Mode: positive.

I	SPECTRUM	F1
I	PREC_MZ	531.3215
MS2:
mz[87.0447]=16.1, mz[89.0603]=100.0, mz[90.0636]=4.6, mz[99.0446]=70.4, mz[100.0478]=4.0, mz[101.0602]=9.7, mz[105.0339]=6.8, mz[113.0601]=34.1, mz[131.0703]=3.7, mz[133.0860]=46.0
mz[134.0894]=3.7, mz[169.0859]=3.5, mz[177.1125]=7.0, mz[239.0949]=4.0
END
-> By mass alone: 113.0601 C6H9O2+, 101.0602 C5H9O2+, 99.0446 C5H7O2+, 89.0603 C4H9O2+, 87.0447 C4H7O2+. Observed at 5.7 min.

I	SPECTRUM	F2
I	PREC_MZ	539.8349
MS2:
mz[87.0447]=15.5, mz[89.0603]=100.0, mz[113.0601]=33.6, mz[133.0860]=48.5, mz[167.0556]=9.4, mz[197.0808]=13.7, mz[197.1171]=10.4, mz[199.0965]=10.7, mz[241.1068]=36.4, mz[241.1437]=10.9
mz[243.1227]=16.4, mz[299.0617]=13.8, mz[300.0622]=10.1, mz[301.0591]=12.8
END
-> By mass alone: 113.0601 C6H9O2+, 89.0603 C4H9O2+, 87.0447 C4H7O2+. Observed at 5.7 min.

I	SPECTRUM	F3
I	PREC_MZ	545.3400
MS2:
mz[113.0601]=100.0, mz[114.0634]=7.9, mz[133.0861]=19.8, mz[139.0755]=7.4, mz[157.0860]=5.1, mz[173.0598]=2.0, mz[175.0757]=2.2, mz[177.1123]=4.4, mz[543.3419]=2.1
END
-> By mass alone: 113.0601 C6H9O2+. Observed at 5.7 min.

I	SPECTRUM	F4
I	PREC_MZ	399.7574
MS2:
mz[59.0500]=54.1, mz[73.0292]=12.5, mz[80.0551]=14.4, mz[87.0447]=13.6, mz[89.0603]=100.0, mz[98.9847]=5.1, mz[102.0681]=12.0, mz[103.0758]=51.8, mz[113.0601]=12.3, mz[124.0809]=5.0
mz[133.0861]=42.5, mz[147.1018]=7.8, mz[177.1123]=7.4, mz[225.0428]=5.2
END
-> By mass alone: 113.0601 C6H9O2+, 103.0758 C5H11O2+, 89.0603 C4H9O2+, 87.0447 C4H7O2+, 73.0292 C3H5O2+, 59.0500 C3H7O+. Observed at 5.7 min.

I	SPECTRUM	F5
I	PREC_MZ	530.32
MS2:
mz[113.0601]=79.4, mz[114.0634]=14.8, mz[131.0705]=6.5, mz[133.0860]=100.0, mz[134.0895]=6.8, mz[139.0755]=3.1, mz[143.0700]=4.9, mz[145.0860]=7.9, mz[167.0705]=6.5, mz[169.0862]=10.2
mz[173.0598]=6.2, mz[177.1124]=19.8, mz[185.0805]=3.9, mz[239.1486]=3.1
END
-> By mass alone: 131.0705 C6H11O3+, 113.0601 C6H9O2+. Observed at 5.7 min.

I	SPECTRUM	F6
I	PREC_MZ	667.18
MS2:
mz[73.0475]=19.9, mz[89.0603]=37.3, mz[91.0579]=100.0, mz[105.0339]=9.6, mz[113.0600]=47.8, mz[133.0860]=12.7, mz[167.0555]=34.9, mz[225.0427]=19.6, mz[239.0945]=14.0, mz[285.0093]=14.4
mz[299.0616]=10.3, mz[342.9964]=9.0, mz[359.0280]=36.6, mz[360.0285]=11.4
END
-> By mass alone: 113.0600 C6H9O2+, 89.0603 C4H9O2+. Observed at 5.7 min.

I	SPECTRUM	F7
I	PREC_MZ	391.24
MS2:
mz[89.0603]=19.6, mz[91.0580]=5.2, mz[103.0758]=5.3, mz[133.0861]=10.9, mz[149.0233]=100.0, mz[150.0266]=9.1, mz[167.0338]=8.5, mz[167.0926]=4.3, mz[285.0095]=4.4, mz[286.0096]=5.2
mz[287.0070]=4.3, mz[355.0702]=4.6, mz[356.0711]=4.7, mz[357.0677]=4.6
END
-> By mass alone: 103.0758 C5H11O2+, 89.0603 C4H9O2+. Observed at 5.7 min.

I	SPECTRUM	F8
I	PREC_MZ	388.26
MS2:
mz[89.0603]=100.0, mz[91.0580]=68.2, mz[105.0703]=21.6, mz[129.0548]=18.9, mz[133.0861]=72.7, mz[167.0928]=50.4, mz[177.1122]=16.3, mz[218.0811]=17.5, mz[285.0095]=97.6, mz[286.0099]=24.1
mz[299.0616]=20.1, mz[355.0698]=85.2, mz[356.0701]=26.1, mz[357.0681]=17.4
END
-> By mass alone: 129.0548 C6H9O3+, 105.0703 C8H9+, 89.0603 C4H9O2+. Observed at 5.7 min.

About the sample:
Organism: Entotheonella (enriched from Theonella swinhoei)
Acquired on: Q Exactive
Study design: Extracts of the marine sponge Theonella swinhoei (yellow chemotype) were compared with extracts of Entotheonella-enriched cell fractions obtained by differential centrifugation. The aim was to show which sponge natural products are associated with the Entotheonella symbiont.
Project: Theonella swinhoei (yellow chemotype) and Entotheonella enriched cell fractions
